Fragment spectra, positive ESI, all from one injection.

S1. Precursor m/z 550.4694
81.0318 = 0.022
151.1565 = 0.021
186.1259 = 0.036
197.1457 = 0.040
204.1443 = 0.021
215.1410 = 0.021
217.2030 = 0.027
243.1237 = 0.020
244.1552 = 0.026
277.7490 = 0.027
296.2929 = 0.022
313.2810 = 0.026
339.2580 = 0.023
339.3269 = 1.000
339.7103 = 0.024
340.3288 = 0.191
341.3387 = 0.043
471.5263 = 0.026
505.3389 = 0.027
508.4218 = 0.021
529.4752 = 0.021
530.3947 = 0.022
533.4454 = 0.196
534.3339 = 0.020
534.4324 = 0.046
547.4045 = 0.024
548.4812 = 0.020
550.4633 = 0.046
C30H64NO7+; most likely C30H60O7 as [M+NH4]+. No structure assigned. Much of the strong signal is not assigned to this ion. Retention time: 523 s.

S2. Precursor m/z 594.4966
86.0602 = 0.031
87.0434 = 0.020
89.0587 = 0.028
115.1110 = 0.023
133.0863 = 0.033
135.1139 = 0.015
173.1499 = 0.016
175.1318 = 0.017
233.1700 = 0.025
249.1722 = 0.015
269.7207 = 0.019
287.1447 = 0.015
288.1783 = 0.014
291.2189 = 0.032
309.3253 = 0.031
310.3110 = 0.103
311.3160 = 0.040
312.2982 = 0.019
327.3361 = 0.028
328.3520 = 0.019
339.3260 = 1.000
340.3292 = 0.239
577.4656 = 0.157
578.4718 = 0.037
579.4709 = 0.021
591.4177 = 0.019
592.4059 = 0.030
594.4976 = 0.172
C32H68NO8+; most likely C32H64O8 as [M+NH4]+. No structure assigned. Much of the strong signal is not assigned to this ion. Retention time: 522 s.

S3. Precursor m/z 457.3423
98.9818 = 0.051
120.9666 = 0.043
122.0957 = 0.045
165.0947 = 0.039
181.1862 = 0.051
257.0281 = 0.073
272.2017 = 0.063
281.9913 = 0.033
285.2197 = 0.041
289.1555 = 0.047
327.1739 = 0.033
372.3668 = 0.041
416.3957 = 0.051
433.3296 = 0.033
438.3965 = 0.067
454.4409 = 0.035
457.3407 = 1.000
Ion formula probably C28H45N2O3+. This scan alone may not settle the call. Retention time: 531 s.

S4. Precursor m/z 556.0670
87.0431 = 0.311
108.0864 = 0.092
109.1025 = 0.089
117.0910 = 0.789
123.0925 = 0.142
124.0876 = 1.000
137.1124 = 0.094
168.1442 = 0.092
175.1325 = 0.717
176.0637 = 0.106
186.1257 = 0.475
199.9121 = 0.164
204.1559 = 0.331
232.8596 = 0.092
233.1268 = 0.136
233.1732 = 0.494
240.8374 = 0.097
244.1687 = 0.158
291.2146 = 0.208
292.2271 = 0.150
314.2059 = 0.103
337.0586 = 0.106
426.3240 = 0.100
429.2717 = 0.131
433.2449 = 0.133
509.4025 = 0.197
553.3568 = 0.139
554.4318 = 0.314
Low-mass fragments fit 117.0910 C6H13O2+, 87.0431 C4H7O2+. No confident formula. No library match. Retention time: 538 s.

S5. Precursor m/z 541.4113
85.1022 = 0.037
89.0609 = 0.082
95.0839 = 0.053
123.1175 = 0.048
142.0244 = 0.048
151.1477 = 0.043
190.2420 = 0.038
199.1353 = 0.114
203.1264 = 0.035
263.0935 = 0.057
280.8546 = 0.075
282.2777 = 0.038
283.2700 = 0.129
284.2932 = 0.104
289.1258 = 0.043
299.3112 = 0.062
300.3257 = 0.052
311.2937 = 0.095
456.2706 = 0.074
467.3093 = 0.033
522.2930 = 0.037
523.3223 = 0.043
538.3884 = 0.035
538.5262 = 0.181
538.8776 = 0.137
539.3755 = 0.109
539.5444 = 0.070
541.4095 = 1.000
Low-mass fragments fit 151.1477 C11H19+, 123.1175 C9H15+. No confident formula. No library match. Retention time: 519 s.

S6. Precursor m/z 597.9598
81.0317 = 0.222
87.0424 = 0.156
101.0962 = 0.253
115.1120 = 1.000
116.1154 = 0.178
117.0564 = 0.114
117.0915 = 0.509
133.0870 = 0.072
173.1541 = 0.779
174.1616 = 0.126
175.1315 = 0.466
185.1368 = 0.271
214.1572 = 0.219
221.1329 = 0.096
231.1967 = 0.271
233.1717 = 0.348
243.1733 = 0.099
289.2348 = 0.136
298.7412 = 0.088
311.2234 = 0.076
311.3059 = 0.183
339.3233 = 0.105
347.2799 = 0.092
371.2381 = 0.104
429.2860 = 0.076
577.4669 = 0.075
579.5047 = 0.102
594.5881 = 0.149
Low-mass fragments fit 173.1541 C10H21O2+, 117.0915 C6H13O2+, 115.1120 C7H15O+, 101.0962 C6H13O+. No confident formula. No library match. Retention time: 527 s.

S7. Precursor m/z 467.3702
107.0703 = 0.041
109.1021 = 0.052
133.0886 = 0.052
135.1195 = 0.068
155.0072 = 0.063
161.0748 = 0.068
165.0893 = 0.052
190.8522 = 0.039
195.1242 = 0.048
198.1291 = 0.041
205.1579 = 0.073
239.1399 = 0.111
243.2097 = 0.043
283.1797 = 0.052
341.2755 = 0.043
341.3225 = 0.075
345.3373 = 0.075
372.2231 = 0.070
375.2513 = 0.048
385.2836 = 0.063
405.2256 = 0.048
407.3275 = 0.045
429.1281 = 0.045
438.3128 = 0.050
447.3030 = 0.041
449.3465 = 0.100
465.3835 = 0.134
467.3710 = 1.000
Ion formula probably C26H52NaO5+. This ion alone may not settle the call. Retention time: 526 s.

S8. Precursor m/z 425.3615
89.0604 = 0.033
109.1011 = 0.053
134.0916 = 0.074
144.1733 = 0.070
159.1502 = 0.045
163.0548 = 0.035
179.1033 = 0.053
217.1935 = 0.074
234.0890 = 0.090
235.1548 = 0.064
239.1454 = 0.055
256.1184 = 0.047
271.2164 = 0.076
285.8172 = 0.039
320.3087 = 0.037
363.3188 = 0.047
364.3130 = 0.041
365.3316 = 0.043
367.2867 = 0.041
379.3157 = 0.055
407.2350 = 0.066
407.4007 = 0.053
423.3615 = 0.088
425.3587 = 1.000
Ion formula probably C26H49O4+. This scan alone may not settle the call. Retention time: 519 s.

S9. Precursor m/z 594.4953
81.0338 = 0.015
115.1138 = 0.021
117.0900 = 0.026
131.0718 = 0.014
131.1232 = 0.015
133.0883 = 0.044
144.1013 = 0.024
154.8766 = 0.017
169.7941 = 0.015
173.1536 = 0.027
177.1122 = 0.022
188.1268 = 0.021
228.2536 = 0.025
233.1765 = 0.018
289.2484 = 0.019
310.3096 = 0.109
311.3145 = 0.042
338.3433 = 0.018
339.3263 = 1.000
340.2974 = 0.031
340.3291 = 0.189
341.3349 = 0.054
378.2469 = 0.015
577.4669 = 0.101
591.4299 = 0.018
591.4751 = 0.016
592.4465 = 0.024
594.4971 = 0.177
C32H68NO8+; most likely C32H64O8 as [M+NH4]+. No structure assigned. Much of the strong signal is not assigned to this ion. Retention time: 521 s.

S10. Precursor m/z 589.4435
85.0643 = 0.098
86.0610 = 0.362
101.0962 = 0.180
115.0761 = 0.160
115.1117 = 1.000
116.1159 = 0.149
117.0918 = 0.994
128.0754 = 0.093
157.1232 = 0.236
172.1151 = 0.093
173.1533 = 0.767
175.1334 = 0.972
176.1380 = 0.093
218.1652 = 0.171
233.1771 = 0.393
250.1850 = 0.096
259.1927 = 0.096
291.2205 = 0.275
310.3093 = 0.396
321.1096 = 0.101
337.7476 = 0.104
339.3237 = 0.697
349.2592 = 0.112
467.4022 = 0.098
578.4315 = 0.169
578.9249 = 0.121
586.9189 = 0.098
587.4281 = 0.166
Ion formula probably C36H61O6+. This scan alone may not settle the call. Estimated probability 0.67. Retention time: 524 s.
Peaks:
m/z 85.0643 C5H9O+
m/z 101.0962 C6H13O+
m/z 115.0761 C6H11O2+
m/z 115.1117 C7H15O+
m/z 117.0918 C6H13O2+
m/z 173.1533 C10H21O2+
m/z 175.1334 C9H19O3+
m/z 218.1652 C15H22O+•
m/z 339.3237 C22H43O2+
m/z 349.2592 C18H37O6+

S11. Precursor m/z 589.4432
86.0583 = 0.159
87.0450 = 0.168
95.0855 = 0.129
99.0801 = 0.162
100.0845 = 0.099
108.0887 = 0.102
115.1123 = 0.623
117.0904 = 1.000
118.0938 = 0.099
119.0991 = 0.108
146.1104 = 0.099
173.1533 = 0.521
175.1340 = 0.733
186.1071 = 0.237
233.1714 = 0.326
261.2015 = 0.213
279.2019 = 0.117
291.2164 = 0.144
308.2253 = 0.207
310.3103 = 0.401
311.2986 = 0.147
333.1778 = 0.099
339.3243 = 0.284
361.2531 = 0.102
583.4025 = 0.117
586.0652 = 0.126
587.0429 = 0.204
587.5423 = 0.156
Ion formula probably C36H61O6+. This scan alone may not settle the call. Retention time: 525 s.

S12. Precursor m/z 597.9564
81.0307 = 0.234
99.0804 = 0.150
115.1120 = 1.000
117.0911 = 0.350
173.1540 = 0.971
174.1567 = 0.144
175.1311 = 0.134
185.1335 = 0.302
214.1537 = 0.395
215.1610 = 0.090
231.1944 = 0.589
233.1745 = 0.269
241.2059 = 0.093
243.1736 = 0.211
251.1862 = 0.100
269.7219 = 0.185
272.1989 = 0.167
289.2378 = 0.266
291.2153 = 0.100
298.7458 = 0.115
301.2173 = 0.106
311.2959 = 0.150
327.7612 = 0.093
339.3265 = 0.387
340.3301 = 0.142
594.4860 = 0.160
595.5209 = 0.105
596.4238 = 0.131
Low-mass fragments fit 173.1540 C10H21O2+, 117.0911 C6H13O2+, 115.1120 C7H15O+. No confident formula. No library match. Retention time: 526 s.

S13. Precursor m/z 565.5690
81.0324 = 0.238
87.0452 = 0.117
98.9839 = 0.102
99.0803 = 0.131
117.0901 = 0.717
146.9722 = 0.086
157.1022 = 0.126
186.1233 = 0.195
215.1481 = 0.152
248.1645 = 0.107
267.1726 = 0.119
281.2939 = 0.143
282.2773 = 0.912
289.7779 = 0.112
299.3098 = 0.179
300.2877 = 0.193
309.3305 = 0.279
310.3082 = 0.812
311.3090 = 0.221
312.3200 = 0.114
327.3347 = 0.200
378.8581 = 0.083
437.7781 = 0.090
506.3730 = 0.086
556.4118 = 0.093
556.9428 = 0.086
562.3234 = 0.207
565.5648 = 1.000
[M+H]+ of C36H72N2O2; probably N-[2-(hexadecanoylamino)ethyl]octadecanamide, CCCCCCCCCCCCCCCCCC(=O)NCCNC(=O)CCCCCCCCCCCCCCC or a near isomer. Class: Fatty Acyls. This scan alone may not settle the call. Estimated probability 0.72. Retention time: 539 s.
Possible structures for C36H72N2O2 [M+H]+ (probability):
N-[2-(hexadecanoylamino)ethyl]octadecanamide, CCCCCCCCCCCCCCCCCC(=O)NCCNC(=O)CCCCCCCCCCCCCCC (72%)
other (28%)
Peaks:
m/z 81.0324 C5H5O+
m/z 99.0803 C6H11O+
m/z 117.0901 C6H13O2+
m/z 281.2939 C18H37N2+
m/z 282.2773 C18H36NO+
m/z 300.2877 C18H38NO2+
m/z 310.3082 C20H40NO+
m/z 327.3347 C20H43N2O+
m/z 565.5648 C36H73N2O2+ precursor

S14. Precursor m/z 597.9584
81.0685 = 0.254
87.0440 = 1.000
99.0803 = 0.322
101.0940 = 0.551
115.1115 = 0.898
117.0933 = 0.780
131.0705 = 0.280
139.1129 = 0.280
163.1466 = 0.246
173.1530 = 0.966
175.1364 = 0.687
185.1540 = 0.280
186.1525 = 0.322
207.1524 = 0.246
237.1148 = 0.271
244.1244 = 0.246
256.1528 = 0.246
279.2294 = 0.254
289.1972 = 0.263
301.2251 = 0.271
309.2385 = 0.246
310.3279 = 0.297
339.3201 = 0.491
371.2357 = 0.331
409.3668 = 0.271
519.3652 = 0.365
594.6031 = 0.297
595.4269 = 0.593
Low-mass fragments fit 131.0705 C6H11O3+, 87.0440 C4H7O2+. No confident formula. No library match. Retention time: 519 s.

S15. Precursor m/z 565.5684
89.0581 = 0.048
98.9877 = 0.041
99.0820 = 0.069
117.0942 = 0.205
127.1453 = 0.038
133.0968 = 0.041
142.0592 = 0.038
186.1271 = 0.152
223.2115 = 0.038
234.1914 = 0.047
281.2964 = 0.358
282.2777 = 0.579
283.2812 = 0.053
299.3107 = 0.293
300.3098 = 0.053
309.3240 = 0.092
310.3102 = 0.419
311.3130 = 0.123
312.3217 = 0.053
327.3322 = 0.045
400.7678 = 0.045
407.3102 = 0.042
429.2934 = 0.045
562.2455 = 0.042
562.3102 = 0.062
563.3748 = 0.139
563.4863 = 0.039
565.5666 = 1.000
Ion formula probably C36H73N2O2+. This scan alone may not settle the call. Retention time: 540 s.

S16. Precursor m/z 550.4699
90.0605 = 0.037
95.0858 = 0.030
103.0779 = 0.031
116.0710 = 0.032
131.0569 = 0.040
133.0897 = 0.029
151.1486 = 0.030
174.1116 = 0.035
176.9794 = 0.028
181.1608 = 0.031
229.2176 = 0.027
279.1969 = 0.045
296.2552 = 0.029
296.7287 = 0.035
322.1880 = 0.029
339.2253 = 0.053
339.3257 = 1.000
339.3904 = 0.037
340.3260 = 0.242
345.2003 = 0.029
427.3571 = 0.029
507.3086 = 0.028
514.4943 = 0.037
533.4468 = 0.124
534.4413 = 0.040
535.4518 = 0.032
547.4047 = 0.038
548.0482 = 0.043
C30H64NO7+; most likely C30H60O7 as [M+NH4]+. No structure assigned. Much of the strong signal is not assigned to this ion. Retention time: 524 s.

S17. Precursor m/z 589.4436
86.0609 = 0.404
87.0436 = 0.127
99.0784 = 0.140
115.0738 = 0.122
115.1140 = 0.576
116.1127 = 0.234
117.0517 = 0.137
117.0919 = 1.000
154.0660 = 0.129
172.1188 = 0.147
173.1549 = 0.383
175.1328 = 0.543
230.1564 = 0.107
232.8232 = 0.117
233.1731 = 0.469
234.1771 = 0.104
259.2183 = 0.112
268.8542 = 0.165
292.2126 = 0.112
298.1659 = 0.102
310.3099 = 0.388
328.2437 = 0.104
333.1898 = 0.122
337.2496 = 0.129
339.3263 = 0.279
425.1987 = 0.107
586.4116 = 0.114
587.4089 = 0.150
Ion formula probably C36H61O6+. This scan alone may not settle the call. Much of the strong signal is not assigned to this ion. Retention time: 525 s.

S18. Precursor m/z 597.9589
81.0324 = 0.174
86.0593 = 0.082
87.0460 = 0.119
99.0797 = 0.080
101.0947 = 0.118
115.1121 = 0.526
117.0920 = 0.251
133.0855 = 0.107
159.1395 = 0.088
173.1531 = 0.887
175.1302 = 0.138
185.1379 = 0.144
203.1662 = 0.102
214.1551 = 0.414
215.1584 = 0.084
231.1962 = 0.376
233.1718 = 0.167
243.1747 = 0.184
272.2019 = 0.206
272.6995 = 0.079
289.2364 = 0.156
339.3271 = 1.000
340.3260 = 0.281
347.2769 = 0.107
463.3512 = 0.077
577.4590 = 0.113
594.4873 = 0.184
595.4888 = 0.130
Low-mass fragments fit 115.1121 C7H15O+, 86.0593 C4H8NO+. No confident formula. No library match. Retention time: 525 s.

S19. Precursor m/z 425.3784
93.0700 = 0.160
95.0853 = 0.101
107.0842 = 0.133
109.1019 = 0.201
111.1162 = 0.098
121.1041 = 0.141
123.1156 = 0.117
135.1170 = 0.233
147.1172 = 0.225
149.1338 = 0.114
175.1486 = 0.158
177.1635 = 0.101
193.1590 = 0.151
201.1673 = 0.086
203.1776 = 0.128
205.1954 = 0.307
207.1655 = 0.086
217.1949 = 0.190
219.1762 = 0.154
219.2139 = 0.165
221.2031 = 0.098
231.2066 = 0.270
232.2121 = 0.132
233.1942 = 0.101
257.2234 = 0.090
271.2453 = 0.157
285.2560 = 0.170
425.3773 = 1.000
Ion formula C30H49O+; adduct and structure open. Retention time: 530 s.

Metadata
Species: Homo sapiens
Instrument: maXis impact HD
Method: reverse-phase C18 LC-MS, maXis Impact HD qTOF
Extract: 90% ethanol-water
Material: stool (fecal swab)
Project: American Gut Phase 1 - Metabolomics
Accession: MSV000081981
